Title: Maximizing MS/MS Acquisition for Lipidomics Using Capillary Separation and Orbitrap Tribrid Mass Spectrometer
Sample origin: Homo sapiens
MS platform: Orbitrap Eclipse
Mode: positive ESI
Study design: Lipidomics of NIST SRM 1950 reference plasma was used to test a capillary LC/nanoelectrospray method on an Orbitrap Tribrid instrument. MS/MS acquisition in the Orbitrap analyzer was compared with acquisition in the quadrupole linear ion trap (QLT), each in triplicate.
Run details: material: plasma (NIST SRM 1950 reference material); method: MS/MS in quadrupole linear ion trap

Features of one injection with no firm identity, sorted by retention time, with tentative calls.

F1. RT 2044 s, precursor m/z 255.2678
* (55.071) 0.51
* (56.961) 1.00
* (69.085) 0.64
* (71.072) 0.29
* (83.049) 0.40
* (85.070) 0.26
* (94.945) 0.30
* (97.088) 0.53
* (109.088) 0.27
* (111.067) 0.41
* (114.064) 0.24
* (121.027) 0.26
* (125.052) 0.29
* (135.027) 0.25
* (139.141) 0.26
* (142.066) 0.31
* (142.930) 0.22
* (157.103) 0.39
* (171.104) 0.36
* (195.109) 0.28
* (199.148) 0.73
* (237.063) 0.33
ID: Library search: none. No confident formula.

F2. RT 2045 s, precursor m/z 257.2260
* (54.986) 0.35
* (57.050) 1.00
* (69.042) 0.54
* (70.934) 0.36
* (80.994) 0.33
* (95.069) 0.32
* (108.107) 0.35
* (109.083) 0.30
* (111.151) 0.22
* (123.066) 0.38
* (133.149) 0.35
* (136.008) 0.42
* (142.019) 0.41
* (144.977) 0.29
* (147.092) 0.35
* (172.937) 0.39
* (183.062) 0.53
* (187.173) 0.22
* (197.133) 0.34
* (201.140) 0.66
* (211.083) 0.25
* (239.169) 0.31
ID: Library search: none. No confident formula.

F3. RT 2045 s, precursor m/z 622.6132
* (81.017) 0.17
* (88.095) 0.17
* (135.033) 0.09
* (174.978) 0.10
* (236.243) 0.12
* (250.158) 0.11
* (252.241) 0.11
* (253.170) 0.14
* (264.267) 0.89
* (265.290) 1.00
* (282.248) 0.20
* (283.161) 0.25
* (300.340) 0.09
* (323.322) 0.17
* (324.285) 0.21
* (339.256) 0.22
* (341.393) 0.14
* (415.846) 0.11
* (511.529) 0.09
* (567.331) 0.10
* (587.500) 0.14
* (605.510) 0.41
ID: Tentative composition C40H80NO3+. Much of the strong signal is not assigned to this ion.

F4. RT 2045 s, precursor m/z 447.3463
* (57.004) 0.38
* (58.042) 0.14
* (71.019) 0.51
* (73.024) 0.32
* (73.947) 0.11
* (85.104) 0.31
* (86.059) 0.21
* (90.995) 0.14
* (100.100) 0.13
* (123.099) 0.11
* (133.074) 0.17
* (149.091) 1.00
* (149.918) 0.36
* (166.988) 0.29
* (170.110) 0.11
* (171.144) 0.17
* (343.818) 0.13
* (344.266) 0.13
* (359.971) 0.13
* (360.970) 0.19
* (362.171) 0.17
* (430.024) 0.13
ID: Tentative composition C28H47O4+. Much of the strong signal is not assigned to this ion.

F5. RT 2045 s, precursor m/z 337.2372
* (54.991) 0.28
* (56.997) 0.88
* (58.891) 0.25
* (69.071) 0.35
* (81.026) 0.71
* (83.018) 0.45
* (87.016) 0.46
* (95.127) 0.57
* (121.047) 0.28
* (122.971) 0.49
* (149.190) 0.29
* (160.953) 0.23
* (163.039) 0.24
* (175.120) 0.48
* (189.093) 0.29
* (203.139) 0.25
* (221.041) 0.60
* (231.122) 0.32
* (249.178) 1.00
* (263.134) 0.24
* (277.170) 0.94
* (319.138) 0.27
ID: Peaks explained: 163.039 C9H7O3+, 56.997 C2HO2+. Tentative composition C20H33O4+. Much of the strong signal is not assigned to this ion.

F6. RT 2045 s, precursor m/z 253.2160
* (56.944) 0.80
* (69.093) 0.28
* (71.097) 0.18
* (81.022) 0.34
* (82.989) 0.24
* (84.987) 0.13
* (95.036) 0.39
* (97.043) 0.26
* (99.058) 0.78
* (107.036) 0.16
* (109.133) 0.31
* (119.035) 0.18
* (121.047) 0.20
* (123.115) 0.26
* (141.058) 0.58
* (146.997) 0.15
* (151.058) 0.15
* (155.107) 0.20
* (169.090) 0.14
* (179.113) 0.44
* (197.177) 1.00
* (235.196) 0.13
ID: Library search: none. No confident formula.

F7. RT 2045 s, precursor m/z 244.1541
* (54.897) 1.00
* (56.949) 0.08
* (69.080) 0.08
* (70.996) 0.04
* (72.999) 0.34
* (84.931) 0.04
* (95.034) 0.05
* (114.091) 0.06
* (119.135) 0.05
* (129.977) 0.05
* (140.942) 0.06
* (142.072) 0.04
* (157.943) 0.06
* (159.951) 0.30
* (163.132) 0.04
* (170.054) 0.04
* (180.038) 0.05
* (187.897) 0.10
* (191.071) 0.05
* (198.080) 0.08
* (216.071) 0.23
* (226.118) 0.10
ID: Peaks explained: 163.132 C8H19O3+, 114.091 C6H12NO+, 95.034 C2H7O4+. Tentative composition C12H22NO4+. Much of the strong signal is not assigned to this ion.

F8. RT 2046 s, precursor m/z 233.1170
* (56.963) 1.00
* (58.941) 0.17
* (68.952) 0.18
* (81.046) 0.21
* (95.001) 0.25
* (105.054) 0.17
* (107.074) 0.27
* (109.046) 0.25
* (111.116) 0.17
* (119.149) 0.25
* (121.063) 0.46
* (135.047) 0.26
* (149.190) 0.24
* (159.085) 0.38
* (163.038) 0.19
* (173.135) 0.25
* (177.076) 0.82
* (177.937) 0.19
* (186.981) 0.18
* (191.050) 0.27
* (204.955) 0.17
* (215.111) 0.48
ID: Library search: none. No confident formula.

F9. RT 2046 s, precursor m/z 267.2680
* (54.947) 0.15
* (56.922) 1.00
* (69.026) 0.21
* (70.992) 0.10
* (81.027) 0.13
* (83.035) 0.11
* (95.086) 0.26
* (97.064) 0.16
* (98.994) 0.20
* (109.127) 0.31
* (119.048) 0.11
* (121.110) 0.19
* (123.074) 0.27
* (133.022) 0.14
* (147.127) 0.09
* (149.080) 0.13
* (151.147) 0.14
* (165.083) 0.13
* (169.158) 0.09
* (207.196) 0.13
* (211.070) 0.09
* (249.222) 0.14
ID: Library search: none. No confident formula.

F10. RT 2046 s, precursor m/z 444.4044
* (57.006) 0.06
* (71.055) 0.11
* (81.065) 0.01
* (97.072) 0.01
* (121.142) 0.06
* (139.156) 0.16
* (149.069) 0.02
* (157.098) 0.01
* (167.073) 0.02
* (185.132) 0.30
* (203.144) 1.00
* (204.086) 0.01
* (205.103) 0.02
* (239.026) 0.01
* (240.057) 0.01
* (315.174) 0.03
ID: Tentative composition C26H54NO4+. This ion alone may not settle the call.

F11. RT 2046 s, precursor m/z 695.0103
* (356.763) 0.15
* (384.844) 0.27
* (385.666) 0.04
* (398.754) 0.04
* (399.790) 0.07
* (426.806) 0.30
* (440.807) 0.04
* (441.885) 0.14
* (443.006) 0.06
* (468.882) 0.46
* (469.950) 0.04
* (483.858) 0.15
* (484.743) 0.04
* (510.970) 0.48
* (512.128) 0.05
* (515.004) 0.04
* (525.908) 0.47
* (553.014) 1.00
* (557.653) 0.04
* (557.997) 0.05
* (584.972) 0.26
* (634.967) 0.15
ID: Reads as inorganic or metal-containing ion. Estimated probability 0.65.

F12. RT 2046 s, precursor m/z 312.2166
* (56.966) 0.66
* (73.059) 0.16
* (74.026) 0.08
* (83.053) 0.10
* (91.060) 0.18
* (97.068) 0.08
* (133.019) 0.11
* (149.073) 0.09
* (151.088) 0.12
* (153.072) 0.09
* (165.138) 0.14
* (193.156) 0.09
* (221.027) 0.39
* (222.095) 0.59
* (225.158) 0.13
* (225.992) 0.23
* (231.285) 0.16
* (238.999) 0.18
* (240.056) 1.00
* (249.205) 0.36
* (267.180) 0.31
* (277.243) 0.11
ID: Tentative composition C17H30NO4+. This scan alone may not settle the call. Much of the strong signal is not assigned to this ion.

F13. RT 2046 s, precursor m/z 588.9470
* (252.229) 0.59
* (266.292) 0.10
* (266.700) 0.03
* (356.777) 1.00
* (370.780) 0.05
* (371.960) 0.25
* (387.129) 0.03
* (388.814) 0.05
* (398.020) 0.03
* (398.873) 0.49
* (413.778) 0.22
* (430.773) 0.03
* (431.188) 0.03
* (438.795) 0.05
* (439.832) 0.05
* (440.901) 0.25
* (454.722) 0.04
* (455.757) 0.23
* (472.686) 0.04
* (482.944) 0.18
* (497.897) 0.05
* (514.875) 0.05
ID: Reads as inorganic or metal-containing ion. Estimated probability 0.65.

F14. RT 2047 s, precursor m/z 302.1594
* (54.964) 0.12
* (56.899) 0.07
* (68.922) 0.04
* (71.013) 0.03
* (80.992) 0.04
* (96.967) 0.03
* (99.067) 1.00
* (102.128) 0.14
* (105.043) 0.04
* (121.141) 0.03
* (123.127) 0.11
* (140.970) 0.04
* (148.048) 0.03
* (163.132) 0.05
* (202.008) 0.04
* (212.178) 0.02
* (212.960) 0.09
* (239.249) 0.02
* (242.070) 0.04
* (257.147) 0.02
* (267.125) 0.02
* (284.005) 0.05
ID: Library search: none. Formula candidates: C14H24NO6+ (score 0.16, explains 34%).

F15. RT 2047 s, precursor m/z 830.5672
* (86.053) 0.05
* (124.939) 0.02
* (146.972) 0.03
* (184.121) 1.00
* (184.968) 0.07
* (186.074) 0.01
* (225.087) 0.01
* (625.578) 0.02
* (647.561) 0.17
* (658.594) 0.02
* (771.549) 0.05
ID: Tentative composition C48H81NO8P+. This scan alone may not settle the call. Much of the strong signal is not assigned to this ion.

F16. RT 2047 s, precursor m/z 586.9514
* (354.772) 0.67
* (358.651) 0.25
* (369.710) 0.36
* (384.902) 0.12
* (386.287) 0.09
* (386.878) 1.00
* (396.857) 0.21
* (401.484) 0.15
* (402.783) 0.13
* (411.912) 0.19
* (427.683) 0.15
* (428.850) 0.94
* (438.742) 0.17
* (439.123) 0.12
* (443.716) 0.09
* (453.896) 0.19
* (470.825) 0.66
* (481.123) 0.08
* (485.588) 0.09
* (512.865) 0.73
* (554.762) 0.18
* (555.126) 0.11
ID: Reads as inorganic or metal-containing ion. Estimated probability 0.65.

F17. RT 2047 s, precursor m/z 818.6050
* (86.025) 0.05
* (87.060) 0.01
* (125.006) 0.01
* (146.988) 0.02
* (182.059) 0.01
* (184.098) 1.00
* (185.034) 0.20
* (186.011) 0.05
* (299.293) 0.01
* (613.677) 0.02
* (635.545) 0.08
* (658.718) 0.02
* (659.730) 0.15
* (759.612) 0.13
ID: Tentative composition C48H85NO7P+. This scan alone may not settle the call.

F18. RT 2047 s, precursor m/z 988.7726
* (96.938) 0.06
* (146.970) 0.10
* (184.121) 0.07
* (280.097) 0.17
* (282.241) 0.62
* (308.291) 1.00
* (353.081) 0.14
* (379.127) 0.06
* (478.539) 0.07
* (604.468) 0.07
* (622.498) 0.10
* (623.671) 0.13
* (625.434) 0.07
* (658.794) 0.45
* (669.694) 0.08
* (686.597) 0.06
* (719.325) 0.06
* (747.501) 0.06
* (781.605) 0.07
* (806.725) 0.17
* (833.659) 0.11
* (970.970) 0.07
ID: Tentative composition C59H107NO8P+.

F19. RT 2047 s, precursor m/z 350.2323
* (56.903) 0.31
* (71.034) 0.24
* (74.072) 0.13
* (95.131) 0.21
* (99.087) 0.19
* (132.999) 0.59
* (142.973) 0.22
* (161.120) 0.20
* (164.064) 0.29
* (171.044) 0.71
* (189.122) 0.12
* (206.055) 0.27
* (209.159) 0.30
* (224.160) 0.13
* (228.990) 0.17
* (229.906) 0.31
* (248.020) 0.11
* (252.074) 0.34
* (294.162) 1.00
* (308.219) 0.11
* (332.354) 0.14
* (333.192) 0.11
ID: Tentative composition C20H32NO4+. This scan alone may not settle the call. Much of the strong signal is not assigned to this ion.

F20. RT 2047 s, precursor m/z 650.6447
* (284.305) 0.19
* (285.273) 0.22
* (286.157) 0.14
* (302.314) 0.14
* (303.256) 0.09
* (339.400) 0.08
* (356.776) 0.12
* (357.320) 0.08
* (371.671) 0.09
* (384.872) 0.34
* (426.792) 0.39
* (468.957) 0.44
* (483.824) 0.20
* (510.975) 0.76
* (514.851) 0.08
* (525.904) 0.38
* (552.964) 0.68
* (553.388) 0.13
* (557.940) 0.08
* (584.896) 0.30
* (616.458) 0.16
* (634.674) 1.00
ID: Composition C42H84NO3+; not identified further. This scan alone may not settle the call. Much of the strong signal is not assigned to this ion.

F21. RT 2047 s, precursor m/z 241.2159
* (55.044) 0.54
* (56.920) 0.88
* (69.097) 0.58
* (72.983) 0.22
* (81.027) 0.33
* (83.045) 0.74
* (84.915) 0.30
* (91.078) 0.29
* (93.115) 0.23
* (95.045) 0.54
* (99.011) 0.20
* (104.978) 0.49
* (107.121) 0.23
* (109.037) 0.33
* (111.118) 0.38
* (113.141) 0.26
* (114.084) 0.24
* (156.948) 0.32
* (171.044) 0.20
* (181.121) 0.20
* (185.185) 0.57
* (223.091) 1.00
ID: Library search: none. No confident formula.

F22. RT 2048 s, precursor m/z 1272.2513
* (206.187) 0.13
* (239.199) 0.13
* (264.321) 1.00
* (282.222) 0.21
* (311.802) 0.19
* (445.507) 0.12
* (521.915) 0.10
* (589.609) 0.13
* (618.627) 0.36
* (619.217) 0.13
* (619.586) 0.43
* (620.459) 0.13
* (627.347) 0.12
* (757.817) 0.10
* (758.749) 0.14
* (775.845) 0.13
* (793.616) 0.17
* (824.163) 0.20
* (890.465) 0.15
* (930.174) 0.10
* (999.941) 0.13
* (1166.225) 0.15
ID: Tentative composition C82H163N2O6+. This ion alone may not settle the call. Much of the strong signal is not assigned to this ion.
